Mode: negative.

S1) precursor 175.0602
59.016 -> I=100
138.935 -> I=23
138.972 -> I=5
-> Ion C7H11O5-, likely [M-H]- of C7H12O5; structure open. Much of the strong signal is not assigned to this ion. The spectrum may be mixed. Retention 318 s. Energy setting: 30.

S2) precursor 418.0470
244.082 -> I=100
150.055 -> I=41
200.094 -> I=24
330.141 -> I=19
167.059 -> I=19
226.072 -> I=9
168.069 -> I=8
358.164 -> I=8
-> Unassigned. Retention 318 s. Energy setting: 30.

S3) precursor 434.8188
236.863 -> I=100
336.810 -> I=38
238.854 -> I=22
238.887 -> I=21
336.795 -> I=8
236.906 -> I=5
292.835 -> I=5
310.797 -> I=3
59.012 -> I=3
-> Reads as inorganic or metal-containing ion. Estimated probability 0.80. Retention 324 s. Energy setting: 30.

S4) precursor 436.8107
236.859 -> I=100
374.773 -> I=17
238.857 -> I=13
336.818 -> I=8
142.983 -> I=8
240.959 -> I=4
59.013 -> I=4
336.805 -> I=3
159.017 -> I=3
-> Reads as inorganic or metal-containing ion. Estimated probability 0.80. Retention 325 s. Energy setting: 30.

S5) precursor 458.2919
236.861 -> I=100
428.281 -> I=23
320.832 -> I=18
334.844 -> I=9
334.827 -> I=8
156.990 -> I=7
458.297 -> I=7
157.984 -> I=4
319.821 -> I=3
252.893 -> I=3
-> Tentative composition C21H40N5O6-. This scan alone may not settle the call. Much of the strong signal is not assigned to this ion. Retention 325 s. Energy setting: 30.

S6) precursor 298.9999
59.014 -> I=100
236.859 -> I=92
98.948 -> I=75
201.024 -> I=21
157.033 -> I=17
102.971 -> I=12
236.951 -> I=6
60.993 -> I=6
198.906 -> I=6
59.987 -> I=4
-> Small ions: 59.014 C2H3O2-. The spectrum may be mixed. Retention 326 s. Energy setting: 30.

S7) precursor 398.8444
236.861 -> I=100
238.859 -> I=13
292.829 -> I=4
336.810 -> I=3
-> Reads as inorganic or metal-containing ion. Estimated probability 0.80. Retention 326 s. Energy setting: 30.

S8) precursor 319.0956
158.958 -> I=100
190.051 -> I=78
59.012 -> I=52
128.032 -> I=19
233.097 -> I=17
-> Small ions: 59.012 C2H3O2-. The spectrum may be mixed. Retention 326 s. Energy setting: 30.

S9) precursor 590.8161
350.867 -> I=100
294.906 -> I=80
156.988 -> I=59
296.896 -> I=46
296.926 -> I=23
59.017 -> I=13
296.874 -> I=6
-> Reads as inorganic or metal-containing ion. Estimated probability 0.80. Retention 328 s. Energy setting: 30.

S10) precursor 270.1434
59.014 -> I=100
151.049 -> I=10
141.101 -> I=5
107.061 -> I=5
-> Candidate ion formulas, none certain: C12H20N3O4- (score 0.16, explains 65%). Small ions: 59.014 C2H3O2-. Retention 328 s. Energy setting: 30.

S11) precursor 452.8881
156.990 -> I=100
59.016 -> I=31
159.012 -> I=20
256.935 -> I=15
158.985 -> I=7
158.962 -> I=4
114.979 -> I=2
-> Reads as salt cluster ion (C8H12O8Cl2Na3K2-). Estimated probability 0.90. The spectrum may be mixed. Retention 328 s. Energy setting: 30.

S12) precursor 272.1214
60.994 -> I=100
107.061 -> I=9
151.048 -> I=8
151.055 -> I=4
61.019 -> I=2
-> Candidate ion formulas, none certain: C11H18N3O5- (score 0.09, explains 84%). Retention 329 s. Energy setting: 30.

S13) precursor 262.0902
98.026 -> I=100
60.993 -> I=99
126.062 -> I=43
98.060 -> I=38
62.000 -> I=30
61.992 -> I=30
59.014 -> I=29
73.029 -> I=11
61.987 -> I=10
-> Losses from the precursor: C8H13NO5 to 59.014. Small ions: 73.029 C3H5O2-, 59.014 C2H3O2-. Retention 330 s. Energy setting: 30.

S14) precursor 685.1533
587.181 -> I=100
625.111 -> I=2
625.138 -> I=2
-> Tentative composition C29H33O19-. Another ion of the same compound would help confirm this. Much of the strong signal is not assigned to this ion. Retention 331 s. Energy setting: 30.

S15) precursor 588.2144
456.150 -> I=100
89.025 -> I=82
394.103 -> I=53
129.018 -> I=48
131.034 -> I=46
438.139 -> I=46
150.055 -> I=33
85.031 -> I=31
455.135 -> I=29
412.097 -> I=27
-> Small ions: 85.031 C4H5O2-. Retention 333 s. Energy setting: 30.

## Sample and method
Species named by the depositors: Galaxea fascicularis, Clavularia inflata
Acquired on: ABI Sciex 6600 TripleTOF
Study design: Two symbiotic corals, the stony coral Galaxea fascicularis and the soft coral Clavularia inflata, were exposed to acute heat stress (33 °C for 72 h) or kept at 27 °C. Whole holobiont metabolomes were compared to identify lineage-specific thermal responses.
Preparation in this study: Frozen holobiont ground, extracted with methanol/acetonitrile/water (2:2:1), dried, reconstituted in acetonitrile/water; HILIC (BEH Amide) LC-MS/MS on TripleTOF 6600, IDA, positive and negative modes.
Method: HILIC, negative mode
Time: 72 h
Treatment: heat stress (33 °C)
Material: whole coral holobiont
Title: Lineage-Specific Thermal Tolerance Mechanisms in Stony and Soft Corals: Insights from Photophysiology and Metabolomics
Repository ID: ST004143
